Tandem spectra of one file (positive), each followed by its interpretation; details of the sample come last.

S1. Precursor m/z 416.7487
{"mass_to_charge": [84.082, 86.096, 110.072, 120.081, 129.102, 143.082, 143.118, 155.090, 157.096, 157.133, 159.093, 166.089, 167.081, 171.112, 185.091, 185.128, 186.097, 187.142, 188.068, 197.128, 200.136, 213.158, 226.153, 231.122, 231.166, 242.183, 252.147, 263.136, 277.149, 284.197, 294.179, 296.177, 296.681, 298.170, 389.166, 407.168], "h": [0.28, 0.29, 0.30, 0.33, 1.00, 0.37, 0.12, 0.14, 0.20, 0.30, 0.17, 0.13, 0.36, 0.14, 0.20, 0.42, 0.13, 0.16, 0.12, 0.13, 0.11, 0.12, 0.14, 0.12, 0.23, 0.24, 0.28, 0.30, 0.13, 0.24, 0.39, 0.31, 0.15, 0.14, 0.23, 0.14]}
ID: By mass alone: 171.112 C8H15N2O2+, 167.081 C8H11N2O2+, 157.133 C8H17N2O+, 143.118 C7H15N2O+, 129.102 C6H13N2O+, 86.096 C5H12N+. Retention 3.8 min.

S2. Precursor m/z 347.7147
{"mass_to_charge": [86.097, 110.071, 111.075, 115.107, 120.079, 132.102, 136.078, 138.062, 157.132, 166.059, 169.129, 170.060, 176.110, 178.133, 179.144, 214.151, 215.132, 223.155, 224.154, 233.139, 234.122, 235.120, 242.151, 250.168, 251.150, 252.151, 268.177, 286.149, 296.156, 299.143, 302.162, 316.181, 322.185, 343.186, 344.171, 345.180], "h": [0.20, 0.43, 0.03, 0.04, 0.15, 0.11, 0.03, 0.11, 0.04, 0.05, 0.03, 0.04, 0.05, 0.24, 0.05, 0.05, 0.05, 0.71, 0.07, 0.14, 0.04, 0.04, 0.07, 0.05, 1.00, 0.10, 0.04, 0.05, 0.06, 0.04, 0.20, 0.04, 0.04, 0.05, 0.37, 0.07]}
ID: By mass alone: 110.071 C5H8N3+, 86.097 C5H12N+. Retention 3.8 min.

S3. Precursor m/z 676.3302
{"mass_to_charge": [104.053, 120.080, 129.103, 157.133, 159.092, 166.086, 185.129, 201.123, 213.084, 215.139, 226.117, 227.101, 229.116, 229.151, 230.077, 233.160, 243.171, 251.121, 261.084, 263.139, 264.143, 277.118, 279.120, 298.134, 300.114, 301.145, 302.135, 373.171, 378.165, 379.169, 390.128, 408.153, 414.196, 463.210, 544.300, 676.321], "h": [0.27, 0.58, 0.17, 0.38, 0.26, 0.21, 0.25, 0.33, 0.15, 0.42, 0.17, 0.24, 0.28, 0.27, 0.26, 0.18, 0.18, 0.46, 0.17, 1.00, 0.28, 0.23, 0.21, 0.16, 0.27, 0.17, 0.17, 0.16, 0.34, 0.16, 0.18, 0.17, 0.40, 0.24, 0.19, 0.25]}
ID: C31H46N7O10+; most likely C31H45N7O10 as [M+H]+. No structure assigned. A better scan would help confirm this. Confidence 0.79. Retention 3.8 min.
Peaks:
676.321 C31H46N7O10+ (precursor)
414.196 C17H28N5O7+
408.153 C22H22N3O5+
390.128 C18H20N3O7+
373.171 C15H25N4O7+
302.135 C13H16N7O2+
300.114 C7H18N5O8+
279.120 C11H15N6O3+
233.160 C9H21N4O3+
230.077 C8H12N3O5+
229.116 C8H15N5O3+•
227.101 C10H15N2O4+
226.117 C8H14N6O2+•
215.139 C10H19N2O3+
201.123 C9H17N2O3+
185.129 C9H17N2O2+
166.086 C9H12NO2+
159.092 C10H11N2+
157.133 C8H17N2O+
120.080 C8H10N+

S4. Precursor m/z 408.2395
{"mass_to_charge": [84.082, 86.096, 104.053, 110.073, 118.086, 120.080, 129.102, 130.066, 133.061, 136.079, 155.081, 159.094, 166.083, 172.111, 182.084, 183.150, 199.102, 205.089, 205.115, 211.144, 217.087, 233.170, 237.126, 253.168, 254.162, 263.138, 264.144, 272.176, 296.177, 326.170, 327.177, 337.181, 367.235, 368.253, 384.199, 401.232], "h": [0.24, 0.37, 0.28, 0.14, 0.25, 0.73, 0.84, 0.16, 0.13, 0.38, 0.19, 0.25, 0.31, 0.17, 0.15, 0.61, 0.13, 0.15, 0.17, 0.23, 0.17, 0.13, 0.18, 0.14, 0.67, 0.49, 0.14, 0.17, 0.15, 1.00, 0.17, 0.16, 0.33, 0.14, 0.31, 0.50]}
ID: By mass alone: 172.111 C12H14N+, 155.081 C7H11N2O2+, 129.102 C6H13N2O+, 120.080 C8H10N+, 118.086 C5H12NO2+, 86.096 C5H12N+. Retention 3.9 min.

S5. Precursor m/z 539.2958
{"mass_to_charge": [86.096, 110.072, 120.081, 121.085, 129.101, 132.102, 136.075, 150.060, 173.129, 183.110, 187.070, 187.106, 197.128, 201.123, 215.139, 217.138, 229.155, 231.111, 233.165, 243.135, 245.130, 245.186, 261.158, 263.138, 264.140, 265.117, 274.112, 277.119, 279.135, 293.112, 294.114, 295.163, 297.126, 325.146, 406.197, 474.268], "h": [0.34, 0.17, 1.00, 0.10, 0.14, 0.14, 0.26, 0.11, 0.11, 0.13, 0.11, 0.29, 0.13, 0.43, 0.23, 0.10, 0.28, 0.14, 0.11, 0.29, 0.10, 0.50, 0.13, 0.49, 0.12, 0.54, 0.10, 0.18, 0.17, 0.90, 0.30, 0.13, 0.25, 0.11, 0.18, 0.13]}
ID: By mass alone: 136.075 C8H10NO+, 86.096 C5H12N+. Retention 3.8 min.

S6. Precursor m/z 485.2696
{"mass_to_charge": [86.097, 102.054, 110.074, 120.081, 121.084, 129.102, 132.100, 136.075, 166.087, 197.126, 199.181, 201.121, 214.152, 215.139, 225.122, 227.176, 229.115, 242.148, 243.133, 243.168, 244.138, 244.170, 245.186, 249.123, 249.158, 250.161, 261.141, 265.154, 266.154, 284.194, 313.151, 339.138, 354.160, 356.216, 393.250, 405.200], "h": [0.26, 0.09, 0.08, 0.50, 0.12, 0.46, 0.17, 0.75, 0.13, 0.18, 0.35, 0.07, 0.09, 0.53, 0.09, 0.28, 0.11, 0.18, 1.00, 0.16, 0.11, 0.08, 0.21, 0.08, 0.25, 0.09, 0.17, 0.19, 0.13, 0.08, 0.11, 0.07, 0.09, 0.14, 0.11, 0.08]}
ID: By mass alone: 136.075 C8H10NO+, 129.102 C6H13N2O+. Retention 3.9 min.

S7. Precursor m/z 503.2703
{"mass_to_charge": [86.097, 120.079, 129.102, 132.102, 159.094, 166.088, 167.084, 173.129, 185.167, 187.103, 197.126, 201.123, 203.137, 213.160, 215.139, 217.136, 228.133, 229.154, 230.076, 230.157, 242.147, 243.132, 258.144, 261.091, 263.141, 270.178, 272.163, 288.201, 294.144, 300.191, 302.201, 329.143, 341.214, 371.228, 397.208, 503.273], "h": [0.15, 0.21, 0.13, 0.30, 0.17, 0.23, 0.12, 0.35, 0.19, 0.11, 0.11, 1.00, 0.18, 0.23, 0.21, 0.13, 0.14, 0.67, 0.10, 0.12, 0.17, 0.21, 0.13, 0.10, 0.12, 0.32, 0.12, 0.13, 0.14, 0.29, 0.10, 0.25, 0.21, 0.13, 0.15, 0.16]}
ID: Precursor loses C5H8O4 to 371.228, C8H13NO5 to 300.191. By mass alone: 132.102 C6H14NO2+, 129.102 C6H13N2O+, 86.097 C5H12N+. Retention 3.8 min.

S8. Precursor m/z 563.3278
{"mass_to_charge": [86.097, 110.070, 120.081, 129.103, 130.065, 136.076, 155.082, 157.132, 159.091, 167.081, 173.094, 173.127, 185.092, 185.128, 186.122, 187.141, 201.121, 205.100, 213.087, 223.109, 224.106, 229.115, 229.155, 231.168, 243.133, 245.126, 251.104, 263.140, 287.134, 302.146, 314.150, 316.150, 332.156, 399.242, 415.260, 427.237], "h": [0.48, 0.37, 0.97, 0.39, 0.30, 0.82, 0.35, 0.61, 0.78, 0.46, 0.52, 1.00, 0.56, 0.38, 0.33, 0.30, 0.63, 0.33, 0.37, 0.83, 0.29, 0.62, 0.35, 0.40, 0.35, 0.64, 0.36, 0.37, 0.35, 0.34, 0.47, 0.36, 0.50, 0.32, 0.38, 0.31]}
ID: By mass alone: 159.091 C10H11N2+, 136.076 C8H10NO+, 130.065 C9H8N+, 120.081 C8H10N+. Retention 3.8 min.

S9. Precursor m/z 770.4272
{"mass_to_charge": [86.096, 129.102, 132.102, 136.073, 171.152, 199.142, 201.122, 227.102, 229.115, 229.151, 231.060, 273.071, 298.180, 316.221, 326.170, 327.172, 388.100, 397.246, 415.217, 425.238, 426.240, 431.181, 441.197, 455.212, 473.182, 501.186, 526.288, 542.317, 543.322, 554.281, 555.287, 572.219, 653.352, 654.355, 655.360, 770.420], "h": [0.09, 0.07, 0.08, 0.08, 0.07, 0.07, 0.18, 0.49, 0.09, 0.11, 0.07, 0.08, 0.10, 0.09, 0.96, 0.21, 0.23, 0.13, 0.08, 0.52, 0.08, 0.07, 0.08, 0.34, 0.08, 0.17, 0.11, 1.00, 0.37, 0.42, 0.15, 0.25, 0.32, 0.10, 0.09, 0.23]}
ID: C35H60N7O12+; most likely C35H59N7O12 as [M+H]+. No structure assigned. Confidence 0.86. Retention 3.9 min.
Peaks:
770.420 C35H60N7O12+ (precursor)
572.219 C23H34N5O12+
554.281 C25H40N5O9+
526.288 C26H42N2O9+•
473.182 C14H29N6O12+
441.197 C19H29N4O8+
431.181 C22H27N2O7+
316.221 C15H30N3O4+
298.180 C19H24NO2+
231.060 C8H11N2O6+
227.102 C10H15N2O4+
201.122 C9H17N2O3+
132.102 C6H14NO2+
129.102 C6H13N2O+
86.096 C5H12N+

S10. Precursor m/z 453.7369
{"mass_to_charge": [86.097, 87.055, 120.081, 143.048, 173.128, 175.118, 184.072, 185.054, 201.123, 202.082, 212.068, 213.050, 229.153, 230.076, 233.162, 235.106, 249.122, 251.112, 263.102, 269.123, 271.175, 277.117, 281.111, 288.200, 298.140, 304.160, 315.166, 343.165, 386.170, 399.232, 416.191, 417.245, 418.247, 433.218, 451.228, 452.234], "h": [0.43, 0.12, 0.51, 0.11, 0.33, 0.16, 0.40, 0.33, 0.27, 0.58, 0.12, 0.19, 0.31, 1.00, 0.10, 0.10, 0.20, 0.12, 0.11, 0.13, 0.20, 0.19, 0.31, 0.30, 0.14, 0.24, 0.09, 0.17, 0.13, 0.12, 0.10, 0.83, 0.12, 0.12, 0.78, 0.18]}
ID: By mass alone: 120.081 C8H10N+, 87.055 C3H7N2O+, 86.097 C5H12N+. Retention 3.8 min.

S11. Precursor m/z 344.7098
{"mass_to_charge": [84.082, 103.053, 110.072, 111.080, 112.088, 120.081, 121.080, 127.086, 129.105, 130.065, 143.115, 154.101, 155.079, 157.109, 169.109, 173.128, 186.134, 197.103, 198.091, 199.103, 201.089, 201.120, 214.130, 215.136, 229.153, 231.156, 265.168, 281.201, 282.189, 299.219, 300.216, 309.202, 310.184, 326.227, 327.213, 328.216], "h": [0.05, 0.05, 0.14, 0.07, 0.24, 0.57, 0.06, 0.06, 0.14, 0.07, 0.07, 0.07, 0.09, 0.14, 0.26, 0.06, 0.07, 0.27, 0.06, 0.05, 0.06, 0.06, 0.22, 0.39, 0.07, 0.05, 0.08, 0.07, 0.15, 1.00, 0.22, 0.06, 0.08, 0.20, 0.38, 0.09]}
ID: By mass alone: 130.065 C9H8N+, 111.080 C7H11O+, 103.053 C8H7+. Retention 3.9 min.

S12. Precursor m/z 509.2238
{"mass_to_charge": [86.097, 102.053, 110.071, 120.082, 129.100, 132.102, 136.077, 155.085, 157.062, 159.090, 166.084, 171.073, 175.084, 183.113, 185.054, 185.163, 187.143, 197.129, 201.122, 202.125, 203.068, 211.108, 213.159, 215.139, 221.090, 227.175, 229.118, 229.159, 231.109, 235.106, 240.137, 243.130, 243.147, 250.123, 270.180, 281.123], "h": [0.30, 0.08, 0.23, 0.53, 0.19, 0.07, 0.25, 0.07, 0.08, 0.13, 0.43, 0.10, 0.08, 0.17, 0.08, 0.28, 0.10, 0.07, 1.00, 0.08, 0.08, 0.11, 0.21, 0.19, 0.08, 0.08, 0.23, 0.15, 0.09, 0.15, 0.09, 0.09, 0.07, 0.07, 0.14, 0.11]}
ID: By mass alone: 155.085 C12H11+, 110.071 C5H8N3+, 86.097 C5H12N+. Retention 3.8 min.

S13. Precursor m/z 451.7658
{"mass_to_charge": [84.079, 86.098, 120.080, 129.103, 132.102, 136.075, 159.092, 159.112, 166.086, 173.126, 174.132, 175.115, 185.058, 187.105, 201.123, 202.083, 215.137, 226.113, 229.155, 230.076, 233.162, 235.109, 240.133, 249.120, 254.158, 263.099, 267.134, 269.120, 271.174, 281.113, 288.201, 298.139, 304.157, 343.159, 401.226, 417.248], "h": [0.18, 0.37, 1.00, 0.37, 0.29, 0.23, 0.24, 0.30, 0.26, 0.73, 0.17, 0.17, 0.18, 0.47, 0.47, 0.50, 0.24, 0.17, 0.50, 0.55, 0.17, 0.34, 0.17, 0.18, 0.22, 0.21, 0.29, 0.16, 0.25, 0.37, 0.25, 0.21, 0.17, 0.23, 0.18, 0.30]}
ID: By mass alone: 166.086 C9H12NO2+, 136.075 C8H10NO+, 120.080 C8H10N+. Retention 3.8 min.

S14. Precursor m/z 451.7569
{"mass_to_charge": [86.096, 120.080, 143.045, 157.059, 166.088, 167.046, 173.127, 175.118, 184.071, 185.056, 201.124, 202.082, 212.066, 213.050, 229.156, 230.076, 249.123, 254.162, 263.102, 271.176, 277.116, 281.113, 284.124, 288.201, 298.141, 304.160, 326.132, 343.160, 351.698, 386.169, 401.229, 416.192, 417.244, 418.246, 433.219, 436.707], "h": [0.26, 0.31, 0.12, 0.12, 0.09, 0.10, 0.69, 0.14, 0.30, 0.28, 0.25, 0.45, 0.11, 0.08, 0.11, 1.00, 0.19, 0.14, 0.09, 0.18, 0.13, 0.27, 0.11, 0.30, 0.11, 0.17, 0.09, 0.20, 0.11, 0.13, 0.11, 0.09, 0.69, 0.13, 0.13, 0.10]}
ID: By mass alone: 143.045 C5H7N2O3+, 120.080 C8H10N+, 86.096 C5H12N+. Retention 3.9 min.

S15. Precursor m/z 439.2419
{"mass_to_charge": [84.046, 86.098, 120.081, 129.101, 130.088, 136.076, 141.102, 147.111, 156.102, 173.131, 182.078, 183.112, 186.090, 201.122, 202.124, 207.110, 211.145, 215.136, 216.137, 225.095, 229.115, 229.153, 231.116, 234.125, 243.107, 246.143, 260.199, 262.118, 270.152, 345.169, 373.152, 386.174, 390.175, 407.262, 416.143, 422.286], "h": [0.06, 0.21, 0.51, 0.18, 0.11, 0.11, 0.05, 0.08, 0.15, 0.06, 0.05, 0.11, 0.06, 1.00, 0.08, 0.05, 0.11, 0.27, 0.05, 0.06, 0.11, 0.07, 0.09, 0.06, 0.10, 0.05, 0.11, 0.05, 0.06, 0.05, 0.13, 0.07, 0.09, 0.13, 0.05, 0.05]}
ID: Tentative composition C22H35N2O7+. A better scan would help confirm this. Confidence 0.76. Retention 3.8 min.
Peaks:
345.169 C20H25O5+ (loss of C2H10N2O2)
260.199 C17H26NO+
231.116 C18H15+
229.153 C11H21N2O3+
201.122 C9H17N2O3+
186.090 C12H12NO+
183.112 C9H15N2O2+
156.102 C8H14NO2+
141.102 C7H13N2O+
136.076 C8H10NO+
129.101 C6H13N2O+
120.081 C8H10N+

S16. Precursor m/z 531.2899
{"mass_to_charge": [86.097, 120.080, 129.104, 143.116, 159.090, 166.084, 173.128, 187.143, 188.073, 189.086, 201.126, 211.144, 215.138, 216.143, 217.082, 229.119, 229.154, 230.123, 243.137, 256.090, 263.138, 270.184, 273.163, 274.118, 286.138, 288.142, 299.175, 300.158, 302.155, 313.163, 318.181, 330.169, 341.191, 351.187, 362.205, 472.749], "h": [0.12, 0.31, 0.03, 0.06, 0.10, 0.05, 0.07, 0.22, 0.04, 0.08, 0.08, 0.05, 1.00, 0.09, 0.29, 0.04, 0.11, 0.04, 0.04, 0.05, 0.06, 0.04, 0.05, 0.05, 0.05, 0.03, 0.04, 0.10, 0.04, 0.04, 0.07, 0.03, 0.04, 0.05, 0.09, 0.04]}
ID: By mass alone: 173.128 C8H17N2O2+, 120.080 C8H10N+. Retention 3.8 min.

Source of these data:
Organism: Homo sapiens
Mass spectrometer: maXis
Preparation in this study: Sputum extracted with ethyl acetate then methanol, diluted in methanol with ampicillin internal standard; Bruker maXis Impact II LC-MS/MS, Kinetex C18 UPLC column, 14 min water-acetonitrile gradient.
Extract: ethyl acetate and methanol
Clinical group: cystic fibrosis
Material: sputum
Method: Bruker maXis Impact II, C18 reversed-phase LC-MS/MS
Dataset: Longitudinal CF Sputum Samples
Tags: Cystic Fibrosis
